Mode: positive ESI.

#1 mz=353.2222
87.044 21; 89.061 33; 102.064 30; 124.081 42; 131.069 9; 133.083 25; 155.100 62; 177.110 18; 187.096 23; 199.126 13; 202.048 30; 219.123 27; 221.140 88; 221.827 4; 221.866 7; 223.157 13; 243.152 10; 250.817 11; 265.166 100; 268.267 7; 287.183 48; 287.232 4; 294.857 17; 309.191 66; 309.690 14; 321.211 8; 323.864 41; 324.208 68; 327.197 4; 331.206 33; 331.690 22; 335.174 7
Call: Unassigned. Observed at 14.7 min.

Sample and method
Species: Mus musculus
MS platform: 6545 Q-TOF LC/MS
Preparation in this study: BALF extracted with chloroform-methanol-water (1:3:1); LC-MS/MS on Agilent 6545 Q-TOF, Poroshell 120 SB-C18 column (2.1 x 100 mm, 2.7 um), positive electrospray.
Material: bronchoalveolar lavage fluid
Latitude and longitude as deposited: 40.00 N, 83.02 W
Extract: chloroform-methanol-water (1:3:1)
Health: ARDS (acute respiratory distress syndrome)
Treatment: IL-4 engineered extracellular vesicles
Title: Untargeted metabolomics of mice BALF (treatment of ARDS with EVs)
